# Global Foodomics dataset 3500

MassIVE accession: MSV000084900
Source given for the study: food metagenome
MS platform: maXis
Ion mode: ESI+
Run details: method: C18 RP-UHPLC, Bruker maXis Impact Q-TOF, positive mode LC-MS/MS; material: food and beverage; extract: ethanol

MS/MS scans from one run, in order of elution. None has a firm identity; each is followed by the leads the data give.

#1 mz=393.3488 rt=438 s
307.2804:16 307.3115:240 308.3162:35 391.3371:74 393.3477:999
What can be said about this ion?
Ion formula probably C24H45N2O2+.
Fragment ions: 307.3115 C20H39N2+ (loss of C4H6O2); 393.3477 precursor

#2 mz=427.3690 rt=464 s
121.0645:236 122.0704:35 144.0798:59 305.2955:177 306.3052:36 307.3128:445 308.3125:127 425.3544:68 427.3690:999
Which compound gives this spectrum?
Ion formula probably C28H47N2O+.
Fragment ions: 121.0645 C8H9O+; 305.2955 C20H37N2+; 307.3128 C20H39N2+; 427.3690 precursor

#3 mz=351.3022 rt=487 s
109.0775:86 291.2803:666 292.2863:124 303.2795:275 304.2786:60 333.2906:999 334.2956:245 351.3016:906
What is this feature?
Ion formula probably C21H39N2O2+.
Fragment ions: 291.2803 C19H35N2+ (loss of C2H4O2); 303.2795 C20H35N2+ (loss of CH4O2); 333.2906 C21H37N2O+ (loss of H2O); 351.3016 precursor

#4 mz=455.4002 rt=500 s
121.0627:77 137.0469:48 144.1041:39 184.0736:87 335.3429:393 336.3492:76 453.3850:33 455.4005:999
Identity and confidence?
Ion formula probably C30H51N2O+.
Fragment ions: 335.3429 C22H43N2+; 455.4005 precursor

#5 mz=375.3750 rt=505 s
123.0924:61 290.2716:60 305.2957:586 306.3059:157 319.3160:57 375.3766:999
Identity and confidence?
Tentative formulas, best first: C25H47N2+ (score 0.46, explains 66%). By mass alone: 123.0924 C7H11N2+.

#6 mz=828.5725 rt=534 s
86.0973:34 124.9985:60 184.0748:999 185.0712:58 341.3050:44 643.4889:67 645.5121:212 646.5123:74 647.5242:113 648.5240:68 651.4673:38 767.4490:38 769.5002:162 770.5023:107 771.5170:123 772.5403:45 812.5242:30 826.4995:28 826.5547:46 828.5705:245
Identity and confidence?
Ion formula probably C43H84NNaO10P+. This ion alone may not settle the call.
Fragment ions: 341.3050 C21H41O3+; 769.5002 C40H75NaO10P+ (loss of C3H9N); 771.5170 C40H77NaO10P+ (loss of C3H7N); 828.5705 precursor

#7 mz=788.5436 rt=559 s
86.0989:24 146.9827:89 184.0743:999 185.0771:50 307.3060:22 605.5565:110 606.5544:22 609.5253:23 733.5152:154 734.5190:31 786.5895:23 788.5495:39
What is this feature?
Probably PS 36:2, C42H78NO10P, as [M+H]+.

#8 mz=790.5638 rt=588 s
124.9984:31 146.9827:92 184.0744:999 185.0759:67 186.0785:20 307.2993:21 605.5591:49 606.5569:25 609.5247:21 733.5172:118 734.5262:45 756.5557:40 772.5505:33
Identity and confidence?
Likely formula C42H80NO10P ([M+H]+, ion C42H81NO10P+). Likely class: Glycerophospholipids.

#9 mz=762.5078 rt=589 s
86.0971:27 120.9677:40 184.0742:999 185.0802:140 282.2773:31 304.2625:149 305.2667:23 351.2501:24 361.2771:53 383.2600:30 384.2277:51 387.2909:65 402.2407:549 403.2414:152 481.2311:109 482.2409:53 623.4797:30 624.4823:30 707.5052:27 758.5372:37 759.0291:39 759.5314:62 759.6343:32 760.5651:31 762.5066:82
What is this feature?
Ion formula probably C43H73NO8P+. This scan alone may not settle the call.
Fragment ions: 304.2625 C20H34NO+; 387.2909 C25H39O3+; 402.2407 C20H37NO5P+; 762.5066 precursor

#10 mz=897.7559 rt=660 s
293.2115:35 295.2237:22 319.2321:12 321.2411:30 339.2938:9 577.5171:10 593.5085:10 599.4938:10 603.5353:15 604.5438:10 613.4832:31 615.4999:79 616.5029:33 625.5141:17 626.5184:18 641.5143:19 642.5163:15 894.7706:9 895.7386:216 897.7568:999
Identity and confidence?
Ion formula C55H102NaO7+; adduct and structure open. Likely class: Glycerolipids.
Fragment ions: 293.2115 C18H29O3+; 295.2237 C16H32NaO3+; 613.4832 C37H66NaO5+; 625.5141 C39H70NaO4+; 641.5143 C39H70NaO5+; 897.7568 precursor

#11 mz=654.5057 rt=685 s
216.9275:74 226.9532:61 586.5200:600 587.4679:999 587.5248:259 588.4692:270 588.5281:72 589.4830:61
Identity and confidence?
Likely inorganic or metal-containing ion.
